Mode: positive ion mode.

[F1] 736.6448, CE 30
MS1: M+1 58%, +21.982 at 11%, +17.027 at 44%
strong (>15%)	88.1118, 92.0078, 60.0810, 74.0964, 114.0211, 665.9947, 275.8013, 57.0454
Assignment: Fragments with one fitting formula: 88.1118 C5H14N+, 74.0964 C4H12N+, 60.0810 C3H10N+. No confident formula. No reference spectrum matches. tR 22.3 min.

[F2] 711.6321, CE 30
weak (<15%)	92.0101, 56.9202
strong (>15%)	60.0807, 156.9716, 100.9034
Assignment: Tentative composition C43H84NO6+. What was isolated is the M+1 isotope of that ion. (p = 0.78). tR 22.3 min.

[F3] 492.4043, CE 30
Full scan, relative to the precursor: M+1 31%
weak (<15%)	85.1011 [C6H13+]
strong (>15%)	102.1276
Assignment: Tentative composition C30H54NO4+. (p = 0.81). tR 22.3 min.

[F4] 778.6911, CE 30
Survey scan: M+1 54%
weak (<15%)	753.0228, 510.8947, 443.8135, 273.8057, 259.3128, 57.0691 [C4H9+]
strong (>15%)	88.1118, 102.1275, 92.0077
Assignment: Tentative composition C48H92NO6+. This scan alone may not settle the call. (p = 0.81). tR 22.3 min.

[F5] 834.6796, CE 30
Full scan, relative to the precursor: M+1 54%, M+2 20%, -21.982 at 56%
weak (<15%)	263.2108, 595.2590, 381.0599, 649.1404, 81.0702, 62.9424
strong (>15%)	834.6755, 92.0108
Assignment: Composition C48H93NNaO8+; not identified further. Another ion of the same compound would help confirm this. tR 22.3 min.

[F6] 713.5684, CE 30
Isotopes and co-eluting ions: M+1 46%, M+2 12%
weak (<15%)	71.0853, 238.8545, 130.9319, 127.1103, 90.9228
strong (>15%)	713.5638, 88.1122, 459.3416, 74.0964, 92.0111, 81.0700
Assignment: Composition C43H78NaO6+; not identified further. This scan alone may not settle the call. tR 22.4 min.

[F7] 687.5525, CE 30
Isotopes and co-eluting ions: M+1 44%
weak (<15%)	571.4662, 99.0801 [C6H11O+], 81.0697 [C6H9+], 71.0853 [C5H11+], 411.3451 [C25H47O4+], 431.3121 [C25H44NaO4+], 95.0853 [C7H11+], 92.0121, 549.4864 [C35H65O4+ loss of C6H11NaO2], 433.3272 [C25H46NaO4+], 69.0697 [C5H9+], 83.0852 [C6H11+]
strong (>15%)	687.5501 [C41H76NaO6+ (precursor)], 409.3290 [C23H46NaO4+]
Assignment: Ion C41H76NaO6+, likely [M+Na]+ of C41H76O6; structure open. (p = 0.95). tR 22.4 min.

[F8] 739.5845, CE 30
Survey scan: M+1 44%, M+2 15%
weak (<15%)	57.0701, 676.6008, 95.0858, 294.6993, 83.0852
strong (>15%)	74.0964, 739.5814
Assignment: Composition C45H80NaO6+; not identified further. Another ion of the same compound would help confirm this. Some main peaks are unassigned, so the spectrum may be mixed. tR 22.4 min.

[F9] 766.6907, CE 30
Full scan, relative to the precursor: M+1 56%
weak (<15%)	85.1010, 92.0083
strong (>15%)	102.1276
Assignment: Fragments with one fitting formula: 102.1276 C6H16N+, 85.1010 C6H13+. No confident formula. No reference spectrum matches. tR 22.4 min.

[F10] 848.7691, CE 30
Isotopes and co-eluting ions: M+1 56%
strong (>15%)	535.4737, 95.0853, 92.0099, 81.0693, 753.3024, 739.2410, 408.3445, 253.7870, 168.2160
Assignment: Composition C53H102NO6+; not identified further. tR 22.4 min.

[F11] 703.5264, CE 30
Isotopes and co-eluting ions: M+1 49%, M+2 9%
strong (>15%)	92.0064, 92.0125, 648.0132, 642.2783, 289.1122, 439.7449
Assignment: Composition C41H76KO6+; not identified further. Another ion of the same compound would help confirm this. Some main peaks are unassigned, so the spectrum may be mixed. tR 22.5 min.

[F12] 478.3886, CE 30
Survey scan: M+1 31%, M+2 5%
strong (>15%)	88.1118 [C5H14N+]
Assignment: Tentative composition C29H52NO4+. (p = 0.81). tR 22.5 min.

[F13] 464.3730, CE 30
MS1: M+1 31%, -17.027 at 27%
weak (<15%)	57.0701, 149.0226
strong (>15%)	74.0964 [C4H12N+]
Assignment: Tentative composition C28H50NO4+. (p = 0.78). tR 22.6 min.

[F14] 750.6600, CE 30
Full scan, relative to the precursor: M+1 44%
weak (<15%)	695.5323, 681.9213, 245.1737 [C13H25O4+], 249.1839 [C16H25O2+], 67.9098, 151.1272
strong (>15%)	88.1118, 60.0809, 102.1276
Assignment: Tentative composition C46H88NO6+. (p = 0.60). tR 22.6 min.

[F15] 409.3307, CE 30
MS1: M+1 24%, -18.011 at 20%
strong (>15%)	71.0489 [C4H7O+], 92.0100, 69.0696 [C5H9+], 409.3277 [C25H45O4+ (precursor)], 83.0854 [C6H11+], 109.1016 [C8H13+], 325.9903, 250.8784, 95.0850 [C7H11+], 81.0695 [C6H9+], 144.0115, 141.8812, 66.9237, 98.0410
Assignment: Tentative composition C25H45O4+. May be an in-source fragment. (p = 0.79). tR 22.6 min.

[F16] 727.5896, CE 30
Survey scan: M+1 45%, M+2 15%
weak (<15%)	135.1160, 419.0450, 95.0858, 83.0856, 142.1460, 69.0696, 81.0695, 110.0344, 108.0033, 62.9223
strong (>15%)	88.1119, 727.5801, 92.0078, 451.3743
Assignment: Fragments with one fitting formula: 110.0344 C4H4N3O+, 95.0858 C7H11+, 88.1119 C5H14N+, 83.0856 C6H11+, 81.0695 C6H9+, 69.0696 C5H9+. No confident formula. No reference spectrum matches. tR 22.6 min.

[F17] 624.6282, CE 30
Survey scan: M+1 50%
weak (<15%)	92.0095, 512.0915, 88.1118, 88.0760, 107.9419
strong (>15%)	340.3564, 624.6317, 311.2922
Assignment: Fragments with one fitting formula: 88.1118 C5H14N+, 88.0760 C4H10NO+. No confident formula. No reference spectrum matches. tR 22.6 min.

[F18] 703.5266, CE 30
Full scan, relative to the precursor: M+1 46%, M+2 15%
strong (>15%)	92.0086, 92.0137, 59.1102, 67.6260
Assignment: Composition C41H76KO6+; not identified further. Another ion of the same compound would help confirm this. Some main peaks are unassigned, so the spectrum may be mixed. tR 22.6 min.

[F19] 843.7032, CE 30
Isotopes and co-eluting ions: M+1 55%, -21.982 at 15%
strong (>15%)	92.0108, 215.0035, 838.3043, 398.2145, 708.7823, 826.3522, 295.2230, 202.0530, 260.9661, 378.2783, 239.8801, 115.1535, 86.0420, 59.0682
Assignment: Composition C51H96NaO7+; not identified further. This scan alone may not settle the call. Some main peaks are unassigned, so the spectrum may be mixed. tR 22.6 min.

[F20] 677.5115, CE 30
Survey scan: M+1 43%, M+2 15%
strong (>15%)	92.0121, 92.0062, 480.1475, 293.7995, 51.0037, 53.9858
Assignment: Composition C39H74KO6+; not identified further. Another ion of the same compound would help confirm this. Some main peaks are unassigned, so the spectrum may be mixed. tR 22.6 min.

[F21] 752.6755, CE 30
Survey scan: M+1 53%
weak (<15%)	71.0856 [C5H11+], 92.0076, 510.3909, 467.3481, 132.9222, 293.8566, 92.0116
strong (>15%)	88.1118, 74.0964
Assignment: Tentative composition C46H90NO6+. (p = 0.76). tR 22.6 min.

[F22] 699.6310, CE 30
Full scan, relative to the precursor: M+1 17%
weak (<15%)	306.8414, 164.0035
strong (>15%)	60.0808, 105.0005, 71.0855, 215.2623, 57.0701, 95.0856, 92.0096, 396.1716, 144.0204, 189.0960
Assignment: Tentative composition C42H84NO6+. What was isolated is the M+1 isotope of that ion. (p = 0.82). tR 22.6 min.

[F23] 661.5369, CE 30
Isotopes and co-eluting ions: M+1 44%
weak (<15%)	71.0490 [C4H7O+], 95.0853 [C7H11+], 57.0701 [C4H9+], 71.0855 [C5H11+], 83.0852 [C6H11+], 109.1006 [C8H13+], 81.0699 [C6H9+], 638.7899
strong (>15%)	661.5370 [C39H74NaO6+ (precursor)], 383.3133 [C21H44NaO4+], 405.2953, 551.5009, 92.0095, 573.4841 [C35H66NaO4+ loss of C4H8O2]
Assignment: Ion C39H74NaO6+, likely [M+Na]+ of C39H74O6; structure open. (p = 0.94). tR 22.6 min.

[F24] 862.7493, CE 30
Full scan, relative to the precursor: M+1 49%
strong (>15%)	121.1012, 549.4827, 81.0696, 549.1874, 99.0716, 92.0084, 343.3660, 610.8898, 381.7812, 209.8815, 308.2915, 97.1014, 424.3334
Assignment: Composition C53H100NO7+; not identified further. This scan alone may not settle the call. Some main peaks are unassigned, so the spectrum may be mixed. tR 22.7 min.

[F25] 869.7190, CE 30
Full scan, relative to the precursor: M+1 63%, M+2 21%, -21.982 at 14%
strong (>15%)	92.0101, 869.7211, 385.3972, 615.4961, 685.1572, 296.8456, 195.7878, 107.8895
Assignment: Tentative composition C53H98NaO7+. Another ion of the same compound would help confirm this. tR 22.7 min.

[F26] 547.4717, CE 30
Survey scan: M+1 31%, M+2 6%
strong (>15%)	69.0698 [C5H9+], 95.0856 [C7H11+], 81.0696 [C6H9+], 67.0542 [C5H7+], 547.4714 [C35H63O4+ (precursor)], 83.0853 [C6H11+], 97.1010 [C7H13+], 135.1164 [C10H15+], 121.1006 [C9H13+], 109.1007 [C8H13+], 55.0544 [C4H7+], 107.0851 [C8H11+], 304.2102, 415.1620
Assignment: Ion C35H63O4+, likely [M+H-H2O]+ of C35H64O5; structure open. (p = 0.87). tR 22.7 min.

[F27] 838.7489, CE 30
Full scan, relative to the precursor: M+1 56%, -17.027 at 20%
weak (<15%)	121.1006 [C9H13+], 71.0853 [C5H11+], 123.1171 [C9H15+], 85.1011 [C6H13+], 535.4698 [C34H63O4+], 458.1894
strong (>15%)	549.4825, 547.4753, 95.0854 [C7H11+], 81.0699 [C6H9+], 109.1010 [C8H13+], 69.0698 [C5H9+], 83.0855 [C6H11+], 97.1008 [C7H13+]
Assignment: Composition C51H100NO7+; not identified further. (p = 0.96). tR 22.7 min.

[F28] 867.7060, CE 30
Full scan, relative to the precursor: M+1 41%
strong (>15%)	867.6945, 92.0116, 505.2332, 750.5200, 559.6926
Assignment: Tentative composition C53H96NaO7+. Another ion of the same compound would help confirm this. tR 22.7 min.

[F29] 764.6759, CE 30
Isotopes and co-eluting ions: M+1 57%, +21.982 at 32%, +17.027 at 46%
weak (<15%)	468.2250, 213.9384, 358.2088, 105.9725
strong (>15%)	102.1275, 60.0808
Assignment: Tentative composition C47H90NO6+. (p = 0.57). tR 22.8 min.

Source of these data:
Species: Mus musculus
Mass spectrometer: Thermo Q Exactive Orbitrap
Dose: 100 uM
Strain: 3T3-L1
Time: 96 h
Treatment: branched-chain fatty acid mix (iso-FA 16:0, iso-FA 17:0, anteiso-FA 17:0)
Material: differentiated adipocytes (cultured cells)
Genotype: wild type
Dataset: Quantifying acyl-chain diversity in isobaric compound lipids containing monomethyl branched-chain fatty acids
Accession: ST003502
